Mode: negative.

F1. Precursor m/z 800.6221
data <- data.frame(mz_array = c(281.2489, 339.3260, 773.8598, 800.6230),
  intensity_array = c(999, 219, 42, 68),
  ion = c("C18H33O2-", "C22H43O2-", NA, "C45H87NO8P- precursor"))
C45H87NO8P-; most likely C45H88NO8P as [M-H]-. No structure assigned. Class: Glycerophospholipids. Estimated probability 0.81.

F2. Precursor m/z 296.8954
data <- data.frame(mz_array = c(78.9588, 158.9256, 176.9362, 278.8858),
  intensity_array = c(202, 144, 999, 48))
Reads as inorganic or metal-containing ion. Estimated probability 0.80.

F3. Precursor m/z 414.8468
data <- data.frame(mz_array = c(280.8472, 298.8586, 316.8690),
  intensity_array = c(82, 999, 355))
Reads as inorganic or metal-containing ion. Estimated probability 0.80.

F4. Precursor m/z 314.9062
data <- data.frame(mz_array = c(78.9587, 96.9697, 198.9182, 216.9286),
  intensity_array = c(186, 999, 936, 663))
Reads as inorganic or metal-containing ion. Estimated probability 0.80.

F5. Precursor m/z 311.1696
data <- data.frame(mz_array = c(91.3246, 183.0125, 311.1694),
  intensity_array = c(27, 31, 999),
  ion = c(NA, "C8H7O3S-", "C17H27O3S- precursor"))
Tentative composition C17H27O3S-. A better scan would help confirm this. Estimated probability 0.69.
Possible structures for C17H28O3S [M-H]- (probability): C11-LAS, CCCCCCC(CCCC)c1ccc(S(=O)(=O)O)cc1 22%; 4-undecan-3-ylbenzenesulfonic acid, CCCCCCCCC(CC)c1ccc(S(=O)(=O)O)cc1 3%; 4-undecylbenzenesulfonic acid, CCCCCCCCCCCc1ccc(S(=O)(=O)O)cc1 3%; other 72%

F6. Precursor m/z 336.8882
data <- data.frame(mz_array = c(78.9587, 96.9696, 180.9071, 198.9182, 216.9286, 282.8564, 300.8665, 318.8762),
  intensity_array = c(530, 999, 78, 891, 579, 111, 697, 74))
Reads as inorganic or metal-containing ion. Estimated probability 0.80.

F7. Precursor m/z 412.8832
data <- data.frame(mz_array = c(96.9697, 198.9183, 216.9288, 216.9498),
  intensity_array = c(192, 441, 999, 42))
Reads as inorganic or metal-containing ion. Estimated probability 0.80.

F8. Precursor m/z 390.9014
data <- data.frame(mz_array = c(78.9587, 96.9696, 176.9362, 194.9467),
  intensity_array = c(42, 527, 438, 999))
Reads as inorganic or metal-containing ion. Estimated probability 0.80.

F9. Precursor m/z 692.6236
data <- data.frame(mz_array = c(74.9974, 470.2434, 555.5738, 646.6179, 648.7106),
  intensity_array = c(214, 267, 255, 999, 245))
The ion is C43H82NO5-.

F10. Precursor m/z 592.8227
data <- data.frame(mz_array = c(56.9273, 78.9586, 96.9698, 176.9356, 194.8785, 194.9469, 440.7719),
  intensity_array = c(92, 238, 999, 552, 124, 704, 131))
Reads as inorganic or metal-containing ion. Estimated probability 0.80.

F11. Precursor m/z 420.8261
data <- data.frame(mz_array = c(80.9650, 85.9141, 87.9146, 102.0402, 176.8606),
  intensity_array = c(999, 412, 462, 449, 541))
Reads as inorganic or metal-containing ion. Estimated probability 0.65.

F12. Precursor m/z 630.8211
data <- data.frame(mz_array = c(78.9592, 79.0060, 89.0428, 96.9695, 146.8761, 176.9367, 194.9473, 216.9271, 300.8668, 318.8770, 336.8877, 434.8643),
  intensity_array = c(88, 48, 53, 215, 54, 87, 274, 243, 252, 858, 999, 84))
Reads as inorganic or metal-containing ion. Estimated probability 0.80.

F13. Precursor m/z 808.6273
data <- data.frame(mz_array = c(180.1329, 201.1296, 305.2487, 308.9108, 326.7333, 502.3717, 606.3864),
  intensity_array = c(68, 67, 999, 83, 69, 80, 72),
  ion = c(NA, "C14H17O-", "C20H33O2-", NA, NA, NA, NA))
Tentatively the lipid PE O-42:4 (C47H88NO7P, [M-H]-). Estimated probability 0.61.

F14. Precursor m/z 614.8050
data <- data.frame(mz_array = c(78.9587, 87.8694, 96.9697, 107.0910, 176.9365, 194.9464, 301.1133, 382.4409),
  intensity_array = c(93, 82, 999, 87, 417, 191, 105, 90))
Reads as inorganic or metal-containing ion. Estimated probability 0.80.

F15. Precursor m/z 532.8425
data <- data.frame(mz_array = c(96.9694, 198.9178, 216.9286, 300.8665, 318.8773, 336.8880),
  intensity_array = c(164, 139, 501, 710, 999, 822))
Reads as inorganic or metal-containing ion. Estimated probability 0.80.

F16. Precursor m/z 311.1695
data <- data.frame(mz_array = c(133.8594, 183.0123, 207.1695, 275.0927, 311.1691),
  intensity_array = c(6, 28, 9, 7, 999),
  ion = c(NA, "C8H7O3S-", NA, NA, "C17H27O3S- precursor"))
C17H27O3S-; most likely C17H28O3S as [M-H]-. No structure assigned. Estimated probability 0.71.
Possible structures for C17H28O3S [M-H]- (probability): C11-LAS, CCCCCCC(CCCC)c1ccc(S(=O)(=O)O)cc1 30%; 4-undecan-3-ylbenzenesulfonic acid, CCCCCCCCC(CC)c1ccc(S(=O)(=O)O)cc1 5%; 4-undecylbenzenesulfonic acid, CCCCCCCCCCCc1ccc(S(=O)(=O)O)cc1 5%; other 60%

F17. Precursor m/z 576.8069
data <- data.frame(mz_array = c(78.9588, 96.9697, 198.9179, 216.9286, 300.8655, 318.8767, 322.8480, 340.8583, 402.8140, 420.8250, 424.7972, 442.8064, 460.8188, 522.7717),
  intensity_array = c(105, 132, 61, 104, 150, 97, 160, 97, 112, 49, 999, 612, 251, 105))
Reads as inorganic or metal-containing ion. Estimated probability 0.80.

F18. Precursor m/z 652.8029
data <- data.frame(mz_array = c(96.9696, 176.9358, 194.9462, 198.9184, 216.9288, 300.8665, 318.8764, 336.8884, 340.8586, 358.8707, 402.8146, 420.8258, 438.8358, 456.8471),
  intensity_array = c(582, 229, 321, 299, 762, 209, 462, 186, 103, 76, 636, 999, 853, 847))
Reads as inorganic or metal-containing ion. Estimated probability 0.80.

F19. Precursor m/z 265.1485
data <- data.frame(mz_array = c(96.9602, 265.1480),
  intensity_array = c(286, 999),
  ion = c("HO4S-", "C12H25O4S- precursor"))
C12H25O4S-; most likely C12H26O4S as [M-H]-. No structure assigned. Class: Organic sulfuric acids and derivatives. A better scan would help confirm this. Estimated probability 0.85.
Possible structures for C12H26O4S [M-H]- (probability): Dodecyl sulfate, CCCCCCCCCCCCOS(=O)(=O)O 28%; dodecan-5-yl hydrogen sulfate, CCCCCCCC(CCCC)OS(=O)(=O)O 3%; dodecan-4-yl hydrogen sulfate, CCCCCCCCC(CCC)OS(=O)(=O)O 3%; other 66%

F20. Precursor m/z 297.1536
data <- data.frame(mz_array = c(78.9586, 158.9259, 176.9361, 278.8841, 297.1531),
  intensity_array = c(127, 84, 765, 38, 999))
Reads as inorganic or metal-containing ion. Estimated probability 0.80.

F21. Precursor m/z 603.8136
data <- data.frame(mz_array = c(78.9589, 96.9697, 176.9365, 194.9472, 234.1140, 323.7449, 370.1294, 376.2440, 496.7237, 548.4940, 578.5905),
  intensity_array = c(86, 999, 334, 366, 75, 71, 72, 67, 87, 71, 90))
Reads as inorganic or metal-containing ion. Estimated probability 0.80.

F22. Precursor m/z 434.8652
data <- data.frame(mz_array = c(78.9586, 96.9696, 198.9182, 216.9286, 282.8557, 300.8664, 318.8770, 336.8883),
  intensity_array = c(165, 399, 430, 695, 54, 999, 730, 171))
Reads as inorganic or metal-containing ion. Estimated probability 0.80.

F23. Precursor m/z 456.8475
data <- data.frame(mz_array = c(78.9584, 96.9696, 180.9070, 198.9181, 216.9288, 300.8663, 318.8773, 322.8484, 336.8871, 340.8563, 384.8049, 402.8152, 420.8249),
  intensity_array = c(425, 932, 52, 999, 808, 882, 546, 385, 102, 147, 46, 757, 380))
Reads as inorganic or metal-containing ion. Estimated probability 0.80.

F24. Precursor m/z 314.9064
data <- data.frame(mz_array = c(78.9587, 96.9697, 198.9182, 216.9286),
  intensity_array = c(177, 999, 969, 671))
Reads as inorganic or metal-containing ion. Estimated probability 0.80.

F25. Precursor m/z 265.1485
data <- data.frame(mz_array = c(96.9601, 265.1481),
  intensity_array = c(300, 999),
  ion = c("HO4S-", "C12H25O4S- precursor"))
C12H25O4S-; most likely C12H26O4S as [M-H]-. No structure assigned. Class: Organic sulfuric acids and derivatives. A better scan would help confirm this. Estimated probability 0.85.
Possible structures for C12H26O4S [M-H]- (probability): Dodecyl sulfate, CCCCCCCCCCCCOS(=O)(=O)O 28%; dodecan-5-yl hydrogen sulfate, CCCCCCCC(CCCC)OS(=O)(=O)O 3%; dodecan-4-yl hydrogen sulfate, CCCCCCCCC(CCC)OS(=O)(=O)O 3%; other 66%

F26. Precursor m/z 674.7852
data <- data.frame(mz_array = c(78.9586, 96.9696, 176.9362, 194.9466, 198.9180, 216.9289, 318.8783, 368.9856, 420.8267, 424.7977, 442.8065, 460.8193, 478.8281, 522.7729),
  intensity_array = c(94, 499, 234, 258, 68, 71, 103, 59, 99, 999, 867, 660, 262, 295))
Reads as inorganic or metal-containing ion. Estimated probability 0.80.

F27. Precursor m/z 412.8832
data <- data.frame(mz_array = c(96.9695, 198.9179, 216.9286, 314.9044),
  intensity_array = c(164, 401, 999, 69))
Reads as inorganic or metal-containing ion. Estimated probability 0.80.

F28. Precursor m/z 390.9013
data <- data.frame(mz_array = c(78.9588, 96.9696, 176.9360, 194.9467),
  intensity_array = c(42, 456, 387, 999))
Reads as inorganic or metal-containing ion. Estimated probability 0.80.

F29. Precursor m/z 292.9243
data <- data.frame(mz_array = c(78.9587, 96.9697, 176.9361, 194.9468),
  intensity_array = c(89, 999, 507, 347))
Reads as inorganic or metal-containing ion. Estimated probability 0.80.

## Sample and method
Sample origin: Homo sapiens
Mass spectrometer: Thermo Q Exactive Orbitrap
Preparation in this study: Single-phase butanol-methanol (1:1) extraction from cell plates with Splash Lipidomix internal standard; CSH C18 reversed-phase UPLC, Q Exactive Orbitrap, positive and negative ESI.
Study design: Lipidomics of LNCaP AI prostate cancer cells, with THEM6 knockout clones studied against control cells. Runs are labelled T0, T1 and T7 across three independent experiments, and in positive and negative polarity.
Run details: strain: LNCaP AI; extract: butanol-methanol (1:1); material: LNCaP AI cells; method: negative polarity, reversed-phase C18
Study: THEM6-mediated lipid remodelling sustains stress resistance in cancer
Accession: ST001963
